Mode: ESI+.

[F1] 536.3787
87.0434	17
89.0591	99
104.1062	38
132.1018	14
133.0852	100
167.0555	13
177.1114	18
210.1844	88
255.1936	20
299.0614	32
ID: Fragments with one fitting formula: 167.0555 C6H7N4O2+, 133.0852 C6H13O3+, 104.1062 C5H14NO+, 89.0591 C4H9O2+, 87.0434 C4H7O2+. Commonly read as 133.0852 (polyethylene glycol unit), 104.1062 (choline), 89.0591 (polyethylene glycol unit), though other structures fit. tR 7.4 min.

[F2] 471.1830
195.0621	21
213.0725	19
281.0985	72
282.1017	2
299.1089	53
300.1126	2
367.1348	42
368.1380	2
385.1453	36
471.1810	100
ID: Fragments: 385.1453 C16H26NaO9+, 367.1348 C16H24NaO8+, 299.1089 C12H20NaO7+, 281.0985 C12H18NaO6+. [M+Na]+ of C20H32O11, probably CC(O)CC(=O)OC(C)CC(=O)OC(C)CC(=O)OC(C)CC(=O)OC(C)CC(=O)O. Class: Carboxylic acids and derivatives. tR 6.5 min.
Structure candidates for C20H32O11 [M+Na]+, most likely first: 78% CC(O)CC(=O)OC(C)CC(=O)OC(C)CC(=O)OC(C)CC(=O)OC(C)CC(=O)O; 22% not listed

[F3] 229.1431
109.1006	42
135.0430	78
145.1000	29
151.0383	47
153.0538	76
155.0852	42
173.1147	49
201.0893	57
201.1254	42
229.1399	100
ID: Ion formula probably C12H21O4+. This spectrum alone may not be enough to confirm it. tR 5.8 min.

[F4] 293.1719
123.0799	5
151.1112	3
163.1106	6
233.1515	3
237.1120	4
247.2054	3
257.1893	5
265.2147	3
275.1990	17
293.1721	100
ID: Ion formula probably C15H26NaO4+. This spectrum alone may not be enough to confirm it. tR 8.3 min.

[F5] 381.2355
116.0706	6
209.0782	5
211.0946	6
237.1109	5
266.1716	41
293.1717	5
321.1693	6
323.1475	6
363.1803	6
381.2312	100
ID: Not annotated. tR 6.4 min.

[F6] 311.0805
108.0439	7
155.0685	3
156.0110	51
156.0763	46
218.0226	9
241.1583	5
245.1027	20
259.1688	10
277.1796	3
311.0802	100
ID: Main product ions: 245.1027 C12H13N4O2+, 218.0226 C6H8N3O4S+, 156.0763 C6H10N3O2+, 156.0110 C6H6NO2S+, 155.0685 C8H11O3+, 108.0439 C6H6NO+. [M+H]+ of C12H14N4O4S, probably Sulfadimethoxine, COc1cc(NS(=O)(=O)c2ccc(N)cc2)nc(OC)n1. Class: Benzene and substituted derivatives. tR 5.7 min.
Structure candidates for C12H14N4O4S [M+H]+, most likely first: 75% Sulfadimethoxine, COc1cc(NS(=O)(=O)c2ccc(N)cc2)nc(OC)n1; 9% sulphamoprine, COc1cc(OC)nc(NS(=O)(=O)c2ccc(N)cc2)n1; 5% Sulfadoxine, COc1ncnc(NS(=O)(=O)c2ccc(N)cc2)c1OC; 11% not listed

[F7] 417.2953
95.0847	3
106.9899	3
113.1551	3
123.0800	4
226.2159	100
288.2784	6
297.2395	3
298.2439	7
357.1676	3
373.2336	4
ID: Candidate ion formulas, none certain: C21H41N2O6+ (score 0.25, explains 38%). tR 8.0 min.

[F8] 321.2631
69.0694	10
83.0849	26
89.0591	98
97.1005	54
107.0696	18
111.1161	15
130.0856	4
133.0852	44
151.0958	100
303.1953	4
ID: Peaks explained: 151.0958 C6H15O4+, 97.1005 C7H13+, 83.0849 C6H11+. Ion C17H37O5+, likely [M+H]+ of C17H36O5; structure open. tR 7.4 min.
Structure candidates for C17H36O5 [M+H]+, most likely first: 6% 11-[2-[2-(2-hydroxyethoxy)ethoxy]ethoxy]undecan-1-ol, OCCCCCCCCCCCOCCOCCOCCO; 5% 1-[2-[2-(2-hydroxyethoxy)ethoxy]ethoxy]undecan-2-ol, CCCCCCCCCC(O)COCCOCCOCCO; 89% not listed

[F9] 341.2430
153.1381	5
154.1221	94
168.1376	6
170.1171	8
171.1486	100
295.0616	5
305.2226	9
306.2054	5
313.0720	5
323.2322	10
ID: Neutral losses: H2O to 323.2322. Fragments: 171.1486 C9H19N2O+, 170.1171 C9H16NO2+, 168.1376 C10H18NO+, 154.1221 C9H16NO+. Ion C18H33N2O4+, likely [M+H]+ of C18H32N2O4; structure open. tR 5.7 min.

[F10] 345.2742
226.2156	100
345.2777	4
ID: Ion C18H37N2O4+, likely [M+H]+ of C18H36N2O4; structure open. This scan alone may not settle the call. tR 7.5 min.
Structure candidates for C18H36N2O4 [M+H]+, most likely first: 33% CCCCCCCCCCCC(=O)NCCN(CCO)CC(=O)O; 67% not listed

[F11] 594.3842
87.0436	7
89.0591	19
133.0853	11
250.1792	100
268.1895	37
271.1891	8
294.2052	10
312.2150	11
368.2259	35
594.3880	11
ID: Candidate ion formulas, none certain: C29H56NO11+ (score 0.86, explains 75%). The first would be C29H55NO11 as [M+H]+. Under C29H56NO11+: peaks explained: 368.2259 C16H34NO8+, 312.2150 C17H30NO4+, 268.1895 C15H26NO3+, 250.1792 C15H24NO2+, 133.0853 C6H13O3+, 89.0591 C4H9O2+. tR 7.1 min.

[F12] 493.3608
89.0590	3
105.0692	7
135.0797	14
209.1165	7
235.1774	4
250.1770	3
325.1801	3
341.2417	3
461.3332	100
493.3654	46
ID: Neutral losses: CH4O to 461.3332. Fragment formulas: 461.3332 C25H46N2NaO4+, 209.1165 C12H17O3+, 135.0797 C9H11O+, 105.0692 C8H9+. Ion formula probably C26H50N2NaO5+. tR 8.7 min.

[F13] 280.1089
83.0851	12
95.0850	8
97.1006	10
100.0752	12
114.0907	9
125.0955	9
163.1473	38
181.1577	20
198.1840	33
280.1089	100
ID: Fragments with one fitting formula: 163.1473 C12H19+, 125.0955 C8H13O+, 114.0907 C6H12NO+, 100.0752 C5H10NO+, 97.1006 C7H13+, 95.0850 C7H11+, 83.0851 C6H11+. tR 9.0 min.

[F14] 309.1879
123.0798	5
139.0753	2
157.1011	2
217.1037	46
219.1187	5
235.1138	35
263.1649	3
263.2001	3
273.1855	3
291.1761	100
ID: Neutral losses: H2O to 291.1761. Candidate ion formulas, none certain: C18H29O2S+ (score 0.27, explains 51%). tR 7.2 min.

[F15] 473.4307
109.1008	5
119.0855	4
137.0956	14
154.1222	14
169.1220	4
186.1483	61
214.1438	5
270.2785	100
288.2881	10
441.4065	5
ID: Main product ions: 288.2881 C17H38NO2+, 270.2785 C17H36NO+, 186.1483 C10H20NO2+, 154.1222 C9H16NO+, 137.0956 C9H13O+, 109.1008 C8H13+. Ion C27H57N2O4+, likely [M+H]+ of C27H56N2O4; structure open. tR 8.5 min.

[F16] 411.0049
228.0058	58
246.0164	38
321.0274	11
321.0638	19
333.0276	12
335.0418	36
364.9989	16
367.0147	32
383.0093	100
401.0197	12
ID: Neutral losses: CO to 383.0093, CO2 to 367.0147, CH2O2 to 364.9989. tR 5.6 min.

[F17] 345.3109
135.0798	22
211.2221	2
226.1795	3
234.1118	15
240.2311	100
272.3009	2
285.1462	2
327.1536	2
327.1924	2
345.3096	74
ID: Fragments with one fitting formula: 135.0798 C9H11O+. Candidate ion formulas, none certain: C19H41N2O3+ (score 0.27, explains 42%). tR 7.2 min.

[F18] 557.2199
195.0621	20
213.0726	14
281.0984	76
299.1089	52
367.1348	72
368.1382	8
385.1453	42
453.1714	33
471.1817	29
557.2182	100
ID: Fragment formulas: 385.1453 C16H26NaO9+, 367.1348 C16H24NaO8+, 299.1089 C12H20NaO7+, 281.0984 C12H18NaO6+. [M+Na]+ of C24H38O13, probably CC(O)CC(=O)OC(C)CC(=O)OC(C)CC(=O)OC(C)CC(=O)OC(C)CC(=O)OC(C)CC(=O)O. Class: Carboxylic acids and derivatives. tR 7.3 min.
Structure candidates for C24H38O13 [M+Na]+, most likely first: 79% CC(O)CC(=O)OC(C)CC(=O)OC(C)CC(=O)OC(C)CC(=O)OC(C)CC(=O)OC(C)CC(=O)O; 21% not listed

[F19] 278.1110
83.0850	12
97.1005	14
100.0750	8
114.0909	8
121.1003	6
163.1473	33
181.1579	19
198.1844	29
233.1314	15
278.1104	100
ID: Fragments: 198.1844 C12H24NO+, 97.1005 C7H13+, 83.0850 C6H11+. Ion formula probably C12H25BrNO+. tR 9.0 min.
Structure candidates for C12H24BrNO [M+H]+, most likely first: 37% 12-bromododecanamide, NC(=O)CCCCCCCCCCCBr; 63% not listed

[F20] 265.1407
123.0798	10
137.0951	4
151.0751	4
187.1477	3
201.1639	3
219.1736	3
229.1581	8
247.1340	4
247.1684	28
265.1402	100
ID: Fragments with one fitting formula: 137.0951 C9H13O+, 123.0798 C8H11O+. tR 7.0 min.

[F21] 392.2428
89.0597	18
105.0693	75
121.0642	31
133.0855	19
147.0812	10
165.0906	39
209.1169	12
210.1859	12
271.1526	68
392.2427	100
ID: Main product ions: 271.1526 C14H23O5+, 209.1169 C12H17O3+, 165.0906 C10H13O2+, 121.0642 C8H9O+, 105.0693 C8H9+. Ion C22H34NO5+, likely [M+NH4]+ of C22H30O5; structure open. tR 8.7 min.

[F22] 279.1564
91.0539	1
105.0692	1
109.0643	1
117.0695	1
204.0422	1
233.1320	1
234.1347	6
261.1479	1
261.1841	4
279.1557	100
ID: Ion formula probably C14H24NaO4+. This spectrum alone may not be enough to confirm it. tR 7.1 min.

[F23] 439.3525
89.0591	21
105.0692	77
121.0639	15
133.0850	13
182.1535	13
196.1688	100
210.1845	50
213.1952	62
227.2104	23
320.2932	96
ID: Ion formula probably C25H47N2O4+. tR 8.7 min.

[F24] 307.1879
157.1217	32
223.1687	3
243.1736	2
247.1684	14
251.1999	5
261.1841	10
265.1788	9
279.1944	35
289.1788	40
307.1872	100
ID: Ion formula probably C16H28NaO4+. This spectrum alone may not be enough to confirm it. tR 7.5 min.

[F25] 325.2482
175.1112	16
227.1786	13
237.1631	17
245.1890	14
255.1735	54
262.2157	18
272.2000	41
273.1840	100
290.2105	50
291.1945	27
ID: Neutral losses: H2O + NH3 to 290.2105. Ion formula probably C18H33N2O3+. This spectrum alone may not be enough to confirm it. Some main peaks are unassigned, so the spectrum may be mixed. tR 6.2 min.

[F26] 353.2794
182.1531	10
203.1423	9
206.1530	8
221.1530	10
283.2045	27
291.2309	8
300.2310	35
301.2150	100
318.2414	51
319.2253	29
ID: Neutral losses: H2O + NH3 to 318.2414. Candidate ion formulas, none certain: C20H37N2O3+ (score 0.88, explains 62%). The first would be C20H36N2O3 as [M+H]+. Under C20H37N2O3+: assigned ions: 318.2414 C20H32NO2+, 300.2310 C20H30NO+, 291.2309 C19H31O2+, 221.1530 C14H21O2+, 206.1530 C13H20NO+, 182.1531 C11H20NO+. tR 7.2 min.

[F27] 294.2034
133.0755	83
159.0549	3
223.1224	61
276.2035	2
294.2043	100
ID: The ion is C15H29NNaO3+. This ion alone may not settle the call. tR 7.8 min.

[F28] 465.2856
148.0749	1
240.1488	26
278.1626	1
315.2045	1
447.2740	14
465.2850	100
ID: Neutral losses: H2O to 447.2740. Assigned ions: 447.2740 C27H35N4O2+, 240.1488 C15H18N3+. Ion C27H37N4O3+, likely [M+H]+ of C27H36N4O3; structure open. tR 6.0 min.

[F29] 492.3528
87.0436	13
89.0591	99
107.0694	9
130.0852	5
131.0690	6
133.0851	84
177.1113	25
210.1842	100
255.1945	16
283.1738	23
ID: Candidate ion formulas, none certain: C25H50NO8+ (score 0.57, explains 82%). Under C25H50NO8+: assigned ions: 210.1842 C13H24NO+, 177.1113 C8H17O4+, 133.0851 C6H13O3+, 89.0591 C4H9O2+. tR 7.4 min.

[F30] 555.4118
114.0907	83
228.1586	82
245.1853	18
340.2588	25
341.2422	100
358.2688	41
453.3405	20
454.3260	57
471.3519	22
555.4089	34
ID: Peaks explained: 454.3260 C24H44N3O5+, 341.2422 C18H33N2O4+, 228.1586 C12H22NO3+, 114.0907 C6H12NO+. Ion C29H55N4O6+, likely [M+H]+ of C29H54N4O6; structure open. tR 5.5 min.
Structure candidates for C29H54N4O6 [M+H]+, most likely first: 16% CCCCC(=O)NCCCCCC(=O)NCCCCCC(=O)NCCCCCC(=O)NCCCCCC(=O)O (in silico); 84% not listed

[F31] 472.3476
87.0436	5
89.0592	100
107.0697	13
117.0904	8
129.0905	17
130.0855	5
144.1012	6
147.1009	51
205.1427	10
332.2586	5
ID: Fragment formulas: 147.1009 C7H15O3+, 129.0905 C7H13O2+, 107.0697 C4H11O3+, 89.0592 C4H9O2+. Ion C22H50NO9+, likely [M+NH4]+ of C22H46O9; structure open. tR 6.3 min.
Structure candidates for C22H46O9 [M+NH4]+, most likely first: 14% CC(CO)OCC(C)OCC(C)OCC(C)OCC(C)OCC(C)OCCOCCO (in silico); 86% not listed

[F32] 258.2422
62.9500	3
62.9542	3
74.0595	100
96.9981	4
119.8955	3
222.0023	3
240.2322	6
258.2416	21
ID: Ion C15H32NO2+, likely [M+H]+ of C15H31NO2; structure open. tR 7.0 min.

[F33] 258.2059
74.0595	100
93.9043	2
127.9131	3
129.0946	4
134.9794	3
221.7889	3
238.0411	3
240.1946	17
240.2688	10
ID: Neutral losses: H2O to 240.1946. Main product ions: 240.1946 C14H26NO2+, 74.0595 C3H8NO+. Ion C14H28NO3+, likely [M+H]+ of C14H27NO3; structure open. tR 7.2 min.

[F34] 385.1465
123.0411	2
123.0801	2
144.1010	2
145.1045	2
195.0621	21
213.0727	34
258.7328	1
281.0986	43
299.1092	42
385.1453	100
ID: Peaks explained: 299.1092 C12H20NaO7+, 281.0986 C12H18NaO6+, 213.0727 C8H14NaO5+, 195.0621 C8H12NaO4+, 123.0801 C8H11O+, 123.0411 C5H8NaO2+. [M+Na]+ of C16H26O9, probably CC(O)CC(=O)OC(C)CC(=O)OC(C)CC(=O)OC(C)CC(=O)O. tR 5.7 min.
Structure candidates for C16H26O9 [M+Na]+, most likely first: 77% CC(O)CC(=O)OC(C)CC(=O)OC(C)CC(=O)OC(C)CC(=O)O; 23% not listed

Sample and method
MS platform: LTQ Orbitrap Elite
Sample metadata: method: positive mode DDA LC-MS/MS, LTQ Orbitrap Elite; run type: blank
Data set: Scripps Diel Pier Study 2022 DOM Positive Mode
